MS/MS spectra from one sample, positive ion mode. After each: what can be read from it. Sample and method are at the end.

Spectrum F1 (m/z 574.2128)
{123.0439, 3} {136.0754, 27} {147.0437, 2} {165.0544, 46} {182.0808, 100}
Tentative composition C25H36NO14+. Estimated probability 0.78. It comes off at 138 s.
Peak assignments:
136.0754: C8H10NO+
165.0544: C9H9O3+
182.0808: C9H12NO3+

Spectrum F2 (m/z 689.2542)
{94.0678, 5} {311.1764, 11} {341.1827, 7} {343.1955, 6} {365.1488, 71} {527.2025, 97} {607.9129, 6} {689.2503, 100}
Mass differences fit C6H10O5 to 527.2025, C12H20O10 to 365.1488. It comes off at 127 s.

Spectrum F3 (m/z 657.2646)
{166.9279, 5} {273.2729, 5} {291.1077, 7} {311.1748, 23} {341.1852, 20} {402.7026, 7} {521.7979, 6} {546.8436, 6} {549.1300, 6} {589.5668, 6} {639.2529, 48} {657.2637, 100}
Ranked ion formulas (unconfirmed): C33H41N2O12+, score 0.53. Top candidate: [M+H]+ of C33H40N2O12. If C33H41N2O12+: fragments: 639.2529 C33H39N2O11+, 341.1852 C20H25N2O3+, 311.1748 C19H23N2O2+, 291.1077 C12H19O8+. It comes off at 128 s.

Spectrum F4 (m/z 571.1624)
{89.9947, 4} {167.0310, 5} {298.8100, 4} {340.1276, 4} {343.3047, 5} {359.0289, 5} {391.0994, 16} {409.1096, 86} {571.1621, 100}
[M+Na]+ of C23H32O15; probably Sibiricose A1, COc1cc(C=CC(=O)OCC2OC(OC3(CO)OC(CO)C(O)C3O)C(O)C(O)C2O)cc(OC)c1O or a near isomer. Estimated probability 0.88. It comes off at 142 s.
Possible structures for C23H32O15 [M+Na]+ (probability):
Sibiricose A6, COc1cc(C=CC(=O)OC2C(O)C(CO)OC2(CO)OC2OC(CO)C(O)C(O)C2O)cc(OC)c1O (13%)
Sibiricose A1, COc1cc(C=CC(=O)OCC2OC(OC3(CO)OC(CO)C(O)C3O)C(O)C(O)C2O)cc(OC)c1O (4%)
none of these (83%)
Peak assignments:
167.0310: C6H8NaO4+
391.0994: C17H20NaO9+
409.1096: C17H22NaO10+
571.1621: C23H32NaO15+ precursor

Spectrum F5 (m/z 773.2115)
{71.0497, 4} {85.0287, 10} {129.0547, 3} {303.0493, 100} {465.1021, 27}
Ion C33H41O21+, likely [M+H]+ of C33H40O21; structure open. Likely class: Flavonoids. Estimated probability 1.00. It comes off at 138 s.
Possible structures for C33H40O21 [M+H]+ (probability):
CC1OC(OC2C(Oc3c(-c4ccc(O)c(O)c4)oc4cc(OC5OC(CO)C(O)C(O)C5O)cc(O)c4c3=O)OC(CO)C(O)C2O)C(O)C(O)C1O (8%)
CC1OC(OCC2OC(Oc3c(-c4ccc(O)cc4)oc4cc(O)c(OC5OC(CO)C(O)C(O)C5O)c(O)c4c3=O)C(O)C(O)C2O)C(O)C(O)C1O (4%)
CC1OC(OCC2OC(Oc3cc(O)c4c(=O)c(OC5OC(CO)C(O)C(O)C5O)c(-c5ccc(O)c(O)c5)oc4c3)C(O)C(O)C2O)C(O)C(O)C1O (3%)
none of these (85%)
Peak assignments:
71.0497: C4H7O+
85.0287: C4H5O2+
303.0493: C15H11O7+
465.1021: C21H21O12+

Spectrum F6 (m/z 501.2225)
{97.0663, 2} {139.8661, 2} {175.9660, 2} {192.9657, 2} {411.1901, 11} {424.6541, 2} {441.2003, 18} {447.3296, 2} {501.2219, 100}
Ion C26H33N2O8+, likely [M+H]+ of C26H32N2O8; structure open. This scan alone may not settle the call. Estimated probability 0.71. It comes off at 139 s.
Peak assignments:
411.1901: C23H27N2O5+ (loss of C3H6O3)
441.2003: C24H29N2O6+ (loss of C2H4O2)
501.2219: C26H33N2O8+ precursor

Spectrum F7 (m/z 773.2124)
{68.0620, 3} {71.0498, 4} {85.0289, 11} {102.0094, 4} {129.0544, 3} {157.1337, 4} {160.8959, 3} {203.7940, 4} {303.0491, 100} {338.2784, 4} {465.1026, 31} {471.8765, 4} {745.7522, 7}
Ion C33H41O21+, likely [M+H]+ of C33H40O21; structure open. Likely class: Flavonoids. Estimated probability 0.99. It comes off at 131 s.
Possible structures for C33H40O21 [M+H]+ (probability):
CC1OC(OC2C(Oc3c(-c4ccc(O)c(O)c4)oc4cc(OC5OC(CO)C(O)C(O)C5O)cc(O)c4c3=O)OC(CO)C(O)C2O)C(O)C(O)C1O (8%)
CC1OC(OCC2OC(Oc3c(-c4ccc(O)cc4)oc4cc(O)c(OC5OC(CO)C(O)C(O)C5O)c(O)c4c3=O)C(O)C(O)C2O)C(O)C(O)C1O (4%)
CC1OC(OCC2OC(Oc3cc(O)c4c(=O)c(OC5OC(CO)C(O)C(O)C5O)c(-c5ccc(O)c(O)c5)oc4c3)C(O)C(O)C2O)C(O)C(O)C1O (3%)
none of these (85%)
Peak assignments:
71.0498: C4H7O+
85.0289: C4H5O2+
303.0491: C15H11O7+
465.1026: C21H21O12+

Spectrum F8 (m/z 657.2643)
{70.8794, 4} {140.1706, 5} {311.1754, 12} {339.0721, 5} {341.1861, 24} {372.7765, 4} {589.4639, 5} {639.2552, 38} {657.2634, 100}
Mass differences fit H2O to 639.2552. Ranked ion formulas (unconfirmed): C33H41N2O12+, score 0.69. Top candidate: [M+H]+ of C33H40N2O12. If C33H41N2O12+: main product ions: 639.2552 C33H39N2O11+, 341.1861 C20H25N2O3+, 311.1754 C19H23N2O2+. It comes off at 126 s.

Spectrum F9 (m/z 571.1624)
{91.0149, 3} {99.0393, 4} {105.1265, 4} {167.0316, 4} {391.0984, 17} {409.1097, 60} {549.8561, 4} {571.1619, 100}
[M+Na]+ of C23H32O15; probably Sibiricose A1, COc1cc(C=CC(=O)OCC2OC(OC3(CO)OC(CO)C(O)C3O)C(O)C(O)C2O)cc(OC)c1O or a near isomer. Estimated probability 0.88. It comes off at 143 s.
Possible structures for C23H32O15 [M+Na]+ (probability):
Sibiricose A6, COc1cc(C=CC(=O)OC2C(O)C(CO)OC2(CO)OC2OC(CO)C(O)C(O)C2O)cc(OC)c1O (13%)
Sibiricose A1, COc1cc(C=CC(=O)OCC2OC(OC3(CO)OC(CO)C(O)C3O)C(O)C(O)C2O)cc(OC)c1O (4%)
none of these (83%)
Peak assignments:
91.0149: C4H4NaO+
167.0316: C6H8NaO4+
391.0984: C17H20NaO9+
409.1097: C17H22NaO10+
571.1619: C23H32NaO15+ precursor

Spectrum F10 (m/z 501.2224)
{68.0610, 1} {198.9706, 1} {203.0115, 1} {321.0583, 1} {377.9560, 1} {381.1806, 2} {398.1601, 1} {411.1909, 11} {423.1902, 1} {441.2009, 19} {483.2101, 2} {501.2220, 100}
Ion C26H33N2O8+, likely [M+H]+ of C26H32N2O8; structure open. Estimated probability 0.76. It comes off at 127 s.
Peak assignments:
381.1806: C22H25N2O4+
398.1601: C22H24NO6+
411.1909: C23H27N2O5+ (loss of C3H6O3)
423.1902: C24H27N2O5+ (loss of C2H6O3)
441.2009: C24H29N2O6+ (loss of C2H4O2)
501.2220: C26H33N2O8+ precursor

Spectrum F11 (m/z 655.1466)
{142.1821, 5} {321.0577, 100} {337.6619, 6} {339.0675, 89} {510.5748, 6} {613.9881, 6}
Tentative composition C26H32NaO18+. Likely class: Benzene and substituted derivatives. Estimated probability 0.73. It comes off at 129 s.
Peak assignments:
321.0577: C13H14NaO8+
339.0675: C13H16NaO9+

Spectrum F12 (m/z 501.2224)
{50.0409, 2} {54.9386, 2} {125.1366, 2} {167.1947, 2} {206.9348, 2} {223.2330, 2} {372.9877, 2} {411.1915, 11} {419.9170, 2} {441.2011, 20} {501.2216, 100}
Ion C26H33N2O8+, likely [M+H]+ of C26H32N2O8; structure open. This scan alone may not settle the call. Estimated probability 0.71. It comes off at 129 s.
Peak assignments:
411.1915: C23H27N2O5+ (loss of C3H6O3)
441.2011: C24H29N2O6+ (loss of C2H4O2)
501.2216: C26H33N2O8+ precursor

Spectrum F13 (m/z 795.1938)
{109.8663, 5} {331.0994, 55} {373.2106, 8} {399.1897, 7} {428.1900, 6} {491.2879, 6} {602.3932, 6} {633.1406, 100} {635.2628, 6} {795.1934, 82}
Ion C33H40NaO21+, likely [M+Na]+ of C33H40O21; structure open. Likely class: Flavonoids. Estimated probability 0.96. It comes off at 125 s.
Possible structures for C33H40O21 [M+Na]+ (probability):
quercetin 3-rutinoside-7-galactoside, CC1OC(OCC2OC(Oc3c(-c4ccc(O)c(O)c4)oc4cc(OC5OC(CO)C(O)C(O)C5O)cc(O)c4c3=O)C(O)C(O)C2O)C(O)C(O)C1O (15%)
CC1OC(Oc2cc(O)c3c(=O)c(OC4OC(CO)C(O)C(O)C4O)c(-c4ccc(O)c(O)c4)oc3c2)C(O)C(O)C1OC1OC(CO)C(O)C(O)C1O (6%)
none of these (79%)
Peak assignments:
331.0994: C12H20NaO9+
633.1406: C27H30NaO16+
795.1934: C33H40NaO21+ precursor

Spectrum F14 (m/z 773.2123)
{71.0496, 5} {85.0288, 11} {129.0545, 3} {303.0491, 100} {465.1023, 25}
Ion C33H41O21+, likely [M+H]+ of C33H40O21; structure open. Likely class: Flavonoids. Estimated probability 1.00. It comes off at 143 s.
Possible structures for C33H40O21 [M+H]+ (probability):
CC1OC(OC2C(Oc3c(-c4ccc(O)c(O)c4)oc4cc(OC5OC(CO)C(O)C(O)C5O)cc(O)c4c3=O)OC(CO)C(O)C2O)C(O)C(O)C1O (8%)
CC1OC(OCC2OC(Oc3c(-c4ccc(O)cc4)oc4cc(O)c(OC5OC(CO)C(O)C(O)C5O)c(O)c4c3=O)C(O)C(O)C2O)C(O)C(O)C1O (4%)
CC1OC(OCC2OC(Oc3cc(O)c4c(=O)c(OC5OC(CO)C(O)C(O)C5O)c(-c5ccc(O)c(O)c5)oc4c3)C(O)C(O)C2O)C(O)C(O)C1O (3%)
none of these (85%)
Peak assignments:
71.0496: C4H7O+
85.0288: C4H5O2+
303.0491: C15H11O7+
465.1023: C21H21O12+

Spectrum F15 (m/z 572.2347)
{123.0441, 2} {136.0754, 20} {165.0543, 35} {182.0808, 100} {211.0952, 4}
Fragments with one fitting formula: 136.0754 C8H10NO+. Possible markers: 136.0754 (tyrosine immonium). It comes off at 138 s.

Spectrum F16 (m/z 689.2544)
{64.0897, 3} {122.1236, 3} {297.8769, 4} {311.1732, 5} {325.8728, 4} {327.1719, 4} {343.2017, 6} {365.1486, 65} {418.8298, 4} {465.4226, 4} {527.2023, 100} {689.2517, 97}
Mass differences fit C6H10O5 to 527.2023, C12H20O10 to 365.1486. It comes off at 126 s.

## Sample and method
Species: Hedera canariensis
Acquired on: Orbitrap Fusion
This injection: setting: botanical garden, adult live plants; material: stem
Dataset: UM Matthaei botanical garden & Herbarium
